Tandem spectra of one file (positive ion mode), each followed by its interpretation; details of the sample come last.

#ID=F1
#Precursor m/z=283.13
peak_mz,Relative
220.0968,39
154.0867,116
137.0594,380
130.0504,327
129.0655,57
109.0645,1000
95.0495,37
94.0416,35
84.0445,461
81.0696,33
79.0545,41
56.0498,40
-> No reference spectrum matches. No formula scored well. By mass alone: 154.0867 C8H12NO2+, 130.0504 C5H8NO3+, 129.0655 C5H9N2O2+, 109.0645 C7H9O+, 84.0445 C4H6NO+. Possible markers: 84.0445 (glutamate or glutamine fragment). Retention time: 7.0 min.

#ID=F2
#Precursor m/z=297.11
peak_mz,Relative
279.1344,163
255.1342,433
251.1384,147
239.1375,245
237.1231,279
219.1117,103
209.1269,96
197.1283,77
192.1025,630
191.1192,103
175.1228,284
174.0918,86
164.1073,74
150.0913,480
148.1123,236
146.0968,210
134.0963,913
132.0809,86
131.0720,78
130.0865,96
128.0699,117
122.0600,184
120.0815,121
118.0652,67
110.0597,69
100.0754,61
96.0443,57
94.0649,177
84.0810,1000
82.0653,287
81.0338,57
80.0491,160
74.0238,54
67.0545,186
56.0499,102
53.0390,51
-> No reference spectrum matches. No formula scored well. By mass alone: 164.1073 C10H14NO+, 150.0913 C9H12NO+, 148.1123 C10H14N+, 146.0968 C10H12N+, 134.0963 C9H12N+, 132.0809 C9H10N+, 130.0865 C6H12NO2+, 122.0600 C7H8NO+, 118.0652 C8H8N+, 110.0597 C6H8NO+, 100.0754 C5H10NO+, 96.0443 C5H6NO+, 94.0649 C6H8N+, 84.0810 C5H10N+, 82.0653 C5H8N+, 81.0338 C5H5O+, 80.0491 C5H6N+, 74.0238 C2H4NO2+, 67.0545 C5H7+, 56.0499 C3H6N+, 53.0390 C4H5+. Possible markers: 84.0810 (lysine or pipecolate immonium). Retention time: 7.0 min.

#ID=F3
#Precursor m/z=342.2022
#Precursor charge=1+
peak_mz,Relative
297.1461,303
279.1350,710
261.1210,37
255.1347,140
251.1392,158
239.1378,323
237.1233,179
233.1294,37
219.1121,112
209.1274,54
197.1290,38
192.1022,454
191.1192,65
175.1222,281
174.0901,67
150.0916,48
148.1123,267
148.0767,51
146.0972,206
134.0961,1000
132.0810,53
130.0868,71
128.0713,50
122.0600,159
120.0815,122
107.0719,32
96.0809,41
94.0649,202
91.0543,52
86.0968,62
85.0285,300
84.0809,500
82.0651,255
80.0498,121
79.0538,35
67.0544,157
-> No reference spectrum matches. No formula scored well. By mass alone: 148.1123 C10H14N+, 134.0961 C9H12N+, 132.0810 C9H10N+, 130.0868 C6H12NO2+, 122.0600 C7H8NO+, 94.0649 C6H8N+, 91.0543 C7H7+, 86.0968 C5H12N+, 85.0285 C4H5O2+, 84.0809 C5H10N+, 82.0651 C5H8N+, 80.0498 C5H6N+, 67.0544 C5H7+. Possible markers: 84.0809 (lysine or pipecolate immonium). Retention time: 7.0 min.

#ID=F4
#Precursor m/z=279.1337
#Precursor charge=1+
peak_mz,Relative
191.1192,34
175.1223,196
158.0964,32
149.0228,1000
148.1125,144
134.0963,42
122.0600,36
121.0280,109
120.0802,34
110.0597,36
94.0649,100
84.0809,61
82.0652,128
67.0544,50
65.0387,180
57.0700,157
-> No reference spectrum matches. No formula scored well. By mass alone: 148.1125 C10H14N+, 121.0280 C7H5O2+, 94.0649 C6H8N+, 84.0809 C5H10N+, 82.0652 C5H8N+, 65.0387 C5H5+, 57.0700 C4H9+. Retention time: 6.4 min.

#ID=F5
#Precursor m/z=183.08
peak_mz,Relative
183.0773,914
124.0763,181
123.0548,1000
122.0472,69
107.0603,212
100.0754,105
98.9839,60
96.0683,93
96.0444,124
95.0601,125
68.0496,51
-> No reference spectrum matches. No formula scored well. Retention time: 7.1 min.

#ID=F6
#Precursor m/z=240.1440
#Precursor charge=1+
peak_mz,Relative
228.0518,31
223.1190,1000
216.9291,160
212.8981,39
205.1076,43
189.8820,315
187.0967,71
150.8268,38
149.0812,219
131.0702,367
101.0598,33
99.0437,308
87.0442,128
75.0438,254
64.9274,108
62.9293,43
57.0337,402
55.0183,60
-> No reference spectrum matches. No formula scored well. By mass alone: 149.0812 C6H13O4+, 75.0438 C3H7O2+, 55.0183 C3H3O+. Retention time: 7.2 min.

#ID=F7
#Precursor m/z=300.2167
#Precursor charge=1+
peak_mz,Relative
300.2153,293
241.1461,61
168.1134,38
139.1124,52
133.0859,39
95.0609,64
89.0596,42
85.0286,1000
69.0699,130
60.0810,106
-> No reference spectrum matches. No formula scored well. By mass alone: 85.0286 C4H5O2+, 69.0699 C5H9+, 60.0810 C3H10N+. Possible markers: 85.0286 (the acylcarnitine marker). Retention time: 6.3 min.

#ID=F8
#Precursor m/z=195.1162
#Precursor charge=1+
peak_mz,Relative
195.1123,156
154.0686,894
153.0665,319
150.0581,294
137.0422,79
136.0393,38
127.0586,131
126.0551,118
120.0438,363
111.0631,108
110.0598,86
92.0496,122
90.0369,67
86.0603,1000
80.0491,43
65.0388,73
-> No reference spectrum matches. No formula scored well. By mass alone: 65.0388 C5H5+. Retention time: 7.1 min.

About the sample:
Organism or sample type: Homo sapiens
Mass spectrometer: Q Exactive
Preparation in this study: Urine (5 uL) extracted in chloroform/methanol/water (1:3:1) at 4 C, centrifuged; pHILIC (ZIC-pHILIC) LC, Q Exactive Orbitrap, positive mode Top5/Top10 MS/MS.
Smoking: NonSmoker
Material: urine
Method: pHILIC, Q Exactive, positive mode MS/MS
Extract: chloroform/methanol/water (1:3:1)
Clinical group: resistant hypertension patients
Data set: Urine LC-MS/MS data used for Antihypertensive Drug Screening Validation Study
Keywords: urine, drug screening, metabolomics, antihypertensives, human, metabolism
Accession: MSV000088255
